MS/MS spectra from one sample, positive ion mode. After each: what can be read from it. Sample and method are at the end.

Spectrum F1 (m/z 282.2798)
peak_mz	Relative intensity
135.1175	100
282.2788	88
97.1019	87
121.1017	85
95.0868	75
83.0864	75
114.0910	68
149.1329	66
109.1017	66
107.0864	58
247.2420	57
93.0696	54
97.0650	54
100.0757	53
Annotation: Tentatively the lipid FA 18:1 amide (C18H35NO, [M+H]+). Retention time: 8.5 min.
Annotated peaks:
282.2788 = precursor
247.2420 = C18H31+
149.1329 = C11H17+
135.1175 = C10H15+
121.1017 = C9H13+
114.0910 = C6H12NO+
109.1017 = C8H13+
107.0864 = C8H11+
100.0757 = C5H10NO+
97.1019 = C7H13+
97.0650 = C6H9O+
95.0868 = C7H11+
93.0696 = C7H9+
83.0864 = C6H11+

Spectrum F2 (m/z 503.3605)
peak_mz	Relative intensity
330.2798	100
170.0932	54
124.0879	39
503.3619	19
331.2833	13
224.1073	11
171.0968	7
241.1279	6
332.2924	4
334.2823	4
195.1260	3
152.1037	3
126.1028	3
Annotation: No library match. Formula candidates: C28H47N4O4+, score 0.08. Retention time: 6.6 min.

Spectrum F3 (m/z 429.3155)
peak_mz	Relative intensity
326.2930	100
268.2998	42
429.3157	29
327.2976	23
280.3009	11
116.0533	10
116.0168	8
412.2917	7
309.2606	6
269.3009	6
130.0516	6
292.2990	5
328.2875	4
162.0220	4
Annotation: Ion C23H45N2O3S+, likely [M+H]+ of C23H44N2O3S; structure open. Class: Carboxylic acids and derivatives. Retention time: 9.1 min.
Candidates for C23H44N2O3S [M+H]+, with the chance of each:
CCCCCCCCCCCCCCCCCC1NC(C(=O)NCC(=O)O)CS1 (in silico) (0.10)
CCCCCCCCC=CCCCCCCCCNC(CS)C(=O)NCC(=O)O (in silico) (0.07)
not listed (0.83)
Annotated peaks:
429.3157 = precursor
412.2917 = C23H42NO3S+
328.2875 = C19H38NO3+
309.2606 = C20H37S+
280.3009 = C19H38N+
268.2998 = C18H38N+
162.0220 = C5H8NO3S+
116.0533 = C5H10NS+
116.0168 = C4H6NOS+

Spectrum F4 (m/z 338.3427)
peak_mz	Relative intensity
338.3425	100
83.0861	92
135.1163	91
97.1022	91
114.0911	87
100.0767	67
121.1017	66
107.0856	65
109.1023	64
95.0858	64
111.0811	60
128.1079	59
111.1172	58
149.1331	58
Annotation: Ion C22H44NO+, likely [M+H]+ of C22H43NO; structure open. Class: Fatty Acyls. Retention time: 9.8 min.
Annotated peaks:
338.3425 = precursor
149.1331 = C11H17+
135.1163 = C10H15+
128.1079 = C7H14NO+
121.1017 = C9H13+
114.0911 = C6H12NO+
111.1172 = C8H15+
111.0811 = C7H11O+
109.1023 = C8H13+
107.0856 = C8H11+
100.0767 = C5H10NO+
97.1022 = C7H13+
95.0858 = C7H11+
83.0861 = C6H11+

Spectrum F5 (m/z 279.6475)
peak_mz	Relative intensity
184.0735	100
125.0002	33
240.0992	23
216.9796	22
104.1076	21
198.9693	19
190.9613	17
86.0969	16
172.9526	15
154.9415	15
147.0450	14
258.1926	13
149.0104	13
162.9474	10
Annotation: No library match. Formula: undetermined. Retention time: 6.7 min.

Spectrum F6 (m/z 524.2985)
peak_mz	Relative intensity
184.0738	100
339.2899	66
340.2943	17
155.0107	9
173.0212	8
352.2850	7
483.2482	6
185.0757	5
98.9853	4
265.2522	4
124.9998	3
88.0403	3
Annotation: Tentatively the lipid LPS 18:1 (C24H46NO9P, [M+H]+). Retention time: 7.0 min.
Annotated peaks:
352.2850 = C21H38NO3+
339.2899 = C21H39O3+
184.0738 = C5H15NO4P+
173.0212 = C3H10O6P+
155.0107 = C3H8O5P+
98.9853 = H4O4P+

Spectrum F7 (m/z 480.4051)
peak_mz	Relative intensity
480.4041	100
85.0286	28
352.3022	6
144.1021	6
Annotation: Tentative composition C29H54NO4+. Class: Fatty Acyls. Retention time: 8.3 min.
Annotated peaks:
480.4041 = precursor
144.1021 = C7H14NO2+
85.0286 = C4H5O2+

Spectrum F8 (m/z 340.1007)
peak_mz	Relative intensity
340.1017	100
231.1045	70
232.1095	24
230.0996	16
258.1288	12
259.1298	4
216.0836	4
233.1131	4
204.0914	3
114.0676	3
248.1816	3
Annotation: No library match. Formula candidates: C19H18NO3S+, score 0.59. Top candidate: [M+H]+ of C19H17NO3S. Retention time: 4.2 min.

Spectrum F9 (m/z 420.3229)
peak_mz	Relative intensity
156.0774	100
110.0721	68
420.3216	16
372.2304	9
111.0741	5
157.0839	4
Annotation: Tentatively the lipid FA 18:1 amide of histidine (C24H41N3O3, [M+H]+). Retention time: 6.9 min.
Annotated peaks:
420.3216 = precursor
156.0774 = C6H10N3O2+
110.0721 = C5H8N3+

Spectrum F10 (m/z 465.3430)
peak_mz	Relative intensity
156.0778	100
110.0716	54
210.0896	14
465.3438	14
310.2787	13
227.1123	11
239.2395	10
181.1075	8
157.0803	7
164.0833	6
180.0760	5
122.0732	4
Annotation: Tentatively CCCCCCCCCCCCCCCC(=O)NCCC(=O)NC(Cc1cnc[nH]1)C(=O)O or a related isomer (C25H44N4O4, [M+H]+). Retention time: 6.7 min.
Candidates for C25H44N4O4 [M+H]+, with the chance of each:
CCCCCCCCCCCCCCCC(=O)NCCC(=O)NC(Cc1cnc[nH]1)C(=O)O (0.68)
not listed (0.32)
Annotated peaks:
465.3438 = precursor
210.0896 = C11H14O4+•
164.0833 = C8H10N3O+
156.0778 = C6H10N3O2+
110.0716 = C5H8N3+

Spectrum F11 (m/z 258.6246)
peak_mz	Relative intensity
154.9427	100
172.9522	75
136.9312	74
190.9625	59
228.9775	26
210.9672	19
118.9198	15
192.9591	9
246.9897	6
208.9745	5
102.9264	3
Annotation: Reads as inorganic or metal-containing ion. Retention time: 6.8 min.

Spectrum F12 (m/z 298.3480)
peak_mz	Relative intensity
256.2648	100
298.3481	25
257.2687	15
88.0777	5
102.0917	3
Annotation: Tentative composition C20H44N+. Much of the strong signal is not assigned to this ion. Retention time: 8.3 min.

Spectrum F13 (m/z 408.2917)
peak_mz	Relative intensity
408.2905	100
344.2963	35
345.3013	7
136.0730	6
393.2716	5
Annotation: Tentative composition C22H43NNaO2S+. This ion alone may not settle the call. Retention time: 8.0 min.

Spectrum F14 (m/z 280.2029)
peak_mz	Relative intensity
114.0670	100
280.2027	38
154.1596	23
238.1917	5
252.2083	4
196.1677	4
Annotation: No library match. Formula candidates: C15H26N3O2+, score 0.75. Top candidate: [M+H]+ of C15H25N3O2. If C15H26N3O2+: main product ions: 252.2083 C14H26N3O+, 238.1917 C13H24N3O+, 154.1596 C10H20N+, 114.0670 C4H8N3O+. Retention time: 5.6 min.

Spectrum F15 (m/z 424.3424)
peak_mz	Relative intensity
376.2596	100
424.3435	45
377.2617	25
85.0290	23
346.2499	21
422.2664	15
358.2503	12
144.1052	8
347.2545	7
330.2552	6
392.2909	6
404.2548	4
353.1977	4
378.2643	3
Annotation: Ion formula C25H46NO4+; adduct and structure open. This scan alone may not settle the call. Much of the strong signal is not assigned to this ion. Retention time: 7.2 min.

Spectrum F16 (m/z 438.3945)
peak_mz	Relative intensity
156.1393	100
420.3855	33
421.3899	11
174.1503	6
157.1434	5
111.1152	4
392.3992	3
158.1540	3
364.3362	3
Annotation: Likely the lipid Cer 27:2;O2 (C27H51NO3, [M+H]+). Retention time: 9.0 min.
Annotated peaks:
420.3855 = C27H50NO2+
174.1503 = C9H20NO2+
156.1393 = C9H18NO+

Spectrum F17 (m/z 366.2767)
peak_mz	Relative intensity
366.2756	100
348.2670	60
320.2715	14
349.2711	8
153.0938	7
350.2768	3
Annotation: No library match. Formula candidates: C20H36N3O3+, score 0.85. Top candidate: [M+H]+ of C20H35N3O3. If C20H36N3O3+: main product ions: 348.2670 C20H34N3O2+, 320.2715 C19H34N3O+. Precursor loses H2O to 348.2670, CH2O2 to 320.2715. Retention time: 5.7 min.

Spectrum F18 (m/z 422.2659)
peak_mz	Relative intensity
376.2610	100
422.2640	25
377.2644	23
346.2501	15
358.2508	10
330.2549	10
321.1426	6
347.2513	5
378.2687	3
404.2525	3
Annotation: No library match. Formula candidates: C22H36N3O5+, score 0.79. Top candidate: [M+H]+ of C22H35N3O5. If C22H36N3O5+: fragments: 376.2610 C21H34N3O3+, 358.2508 C21H32N3O2+, 346.2501 C20H32N3O2+, 330.2549 C20H32N3O+. Precursor loses CH2O2 to 376.2610, CH2O2 + H2O to 358.2508. Retention time: 7.3 min.

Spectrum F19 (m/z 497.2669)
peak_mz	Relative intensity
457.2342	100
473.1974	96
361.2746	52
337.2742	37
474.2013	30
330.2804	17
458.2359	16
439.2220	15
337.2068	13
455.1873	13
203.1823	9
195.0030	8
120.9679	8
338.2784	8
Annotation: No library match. Formula: undetermined. Retention time: 6.8 min.

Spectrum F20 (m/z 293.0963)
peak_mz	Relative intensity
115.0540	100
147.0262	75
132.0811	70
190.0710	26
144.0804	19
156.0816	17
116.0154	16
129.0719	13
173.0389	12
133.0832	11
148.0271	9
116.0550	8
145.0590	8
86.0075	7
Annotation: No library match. Formula candidates: C14H17N2O3S+, score 0.58. Top candidate: [M+H]+ of C14H16N2O3S. If C14H17N2O3S+: fragment formulas: 173.0389 C6H9N2O2S+, 156.0816 C11H10N+, 147.0262 C9H7S+, 144.0804 C10H10N+, 132.0811 C9H10N+, 115.0540 C9H7+. Retention time: 4.4 min.

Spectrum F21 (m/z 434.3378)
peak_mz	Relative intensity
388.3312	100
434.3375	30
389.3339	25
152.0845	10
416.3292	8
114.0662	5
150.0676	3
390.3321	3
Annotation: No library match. Formula: undetermined. Precursor loses CH2O2 to 388.3312. Fragments with one fitting formula: 114.0662 C4H8N3O+. Retention time: 8.4 min.

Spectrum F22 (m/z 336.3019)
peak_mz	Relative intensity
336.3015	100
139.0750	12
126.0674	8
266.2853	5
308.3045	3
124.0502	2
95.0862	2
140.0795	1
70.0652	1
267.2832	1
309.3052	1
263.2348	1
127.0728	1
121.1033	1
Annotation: Ion C20H38N3O+, likely [M+H]+ of C20H37N3O; structure open. Retention time: 7.7 min.
Annotated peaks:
336.3015 = precursor
266.2853 = C18H36N+
139.0750 = C6H9N3O+•
126.0674 = C5H8N3O+
124.0502 = C5H6N3O+
95.0862 = C7H11+
70.0652 = C4H8N+

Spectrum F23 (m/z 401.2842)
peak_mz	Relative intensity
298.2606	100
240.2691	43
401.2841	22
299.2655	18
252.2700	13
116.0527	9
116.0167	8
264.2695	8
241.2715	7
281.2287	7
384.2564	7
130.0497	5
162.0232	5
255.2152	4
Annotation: Ion C21H41N2O3S+, likely [M+H]+ of C21H40N2O3S; structure open. Retention time: 8.4 min.

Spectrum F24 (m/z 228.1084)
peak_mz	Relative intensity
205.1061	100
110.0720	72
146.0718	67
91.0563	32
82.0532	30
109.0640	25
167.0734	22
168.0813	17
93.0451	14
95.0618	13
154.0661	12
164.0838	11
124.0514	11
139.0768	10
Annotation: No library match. Formula: undetermined. Fragments with one fitting formula: 93.0451 C5H5N2+. Retention time: 3.9 min.

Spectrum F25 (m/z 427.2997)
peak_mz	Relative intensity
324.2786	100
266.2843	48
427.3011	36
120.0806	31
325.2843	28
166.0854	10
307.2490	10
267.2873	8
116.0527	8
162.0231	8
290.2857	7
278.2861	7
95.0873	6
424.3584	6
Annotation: Ion C23H43N2O3S+, likely [M+H]+ of C23H42N2O3S; structure open. Class: Carboxylic acids and derivatives. Retention time: 8.6 min.
Candidates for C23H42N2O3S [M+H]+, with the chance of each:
CCCCCCCCC=CCCCCCCCC1NC(C(=O)NCC(=O)O)CS1 (in silico) (0.11)
CCCCCC=CCC=CCCCCCCCCNC(CS)C(=O)NCC(=O)O (in silico) (0.05)
not listed (0.84)
Annotated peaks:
427.3011 = precursor
290.2857 = C20H36N+
278.2861 = C19H36N+
266.2843 = C18H36N+
162.0231 = C5H8NO3S+
120.0806 = C8H10N+
116.0527 = C5H10NS+

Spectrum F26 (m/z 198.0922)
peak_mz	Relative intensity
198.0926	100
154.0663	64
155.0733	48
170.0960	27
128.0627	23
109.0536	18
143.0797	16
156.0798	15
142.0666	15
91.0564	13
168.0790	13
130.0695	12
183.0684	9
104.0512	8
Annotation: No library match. Formula: undetermined. Retention time: 5.6 min.

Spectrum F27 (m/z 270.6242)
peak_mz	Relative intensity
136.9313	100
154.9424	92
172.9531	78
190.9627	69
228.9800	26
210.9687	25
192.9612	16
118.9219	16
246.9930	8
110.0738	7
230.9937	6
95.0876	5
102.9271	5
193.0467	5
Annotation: Reads as inorganic or metal-containing ion. Retention time: 6.8 min.

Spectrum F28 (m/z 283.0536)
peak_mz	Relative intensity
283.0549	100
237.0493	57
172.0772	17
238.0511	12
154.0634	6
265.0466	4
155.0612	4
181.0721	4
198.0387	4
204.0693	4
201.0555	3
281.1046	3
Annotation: Tentative composition C15H11N2O2S+. Retention time: 5.5 min.
Annotated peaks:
283.0549 = precursor
237.0493 = C14H9N2S+
198.0387 = C12H8NS+
155.0612 = C10H7N2+

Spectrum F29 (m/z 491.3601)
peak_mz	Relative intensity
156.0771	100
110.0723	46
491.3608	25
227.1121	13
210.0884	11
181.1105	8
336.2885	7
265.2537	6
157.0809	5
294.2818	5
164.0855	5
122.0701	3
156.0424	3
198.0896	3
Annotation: Tentatively the lipid FA 18:1 amide of carnosine (C27H46N4O4, [M+H]+). Retention time: 6.8 min.
Annotated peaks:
491.3608 = precursor
336.2885 = C16H38N3O4+
265.2537 = C18H33O+
210.0884 = C9H12N3O3+
156.0771 = C6H10N3O2+
110.0723 = C5H8N3+

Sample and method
Source given for the study: food metagenome
Mass spectrometer: maXis
Preparation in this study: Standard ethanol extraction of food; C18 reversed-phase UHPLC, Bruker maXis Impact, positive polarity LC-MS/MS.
This injection: extract: ethanol; material: Mexican_style_pork_stew_no_potatoes_tomato_based_sauce_mixture_cerdo_guisado_sin_papas; method: C18 RP-UHPLC, maXis Impact, positive LC-MS/MS
Title: GFOP - Food - Plate13 complex
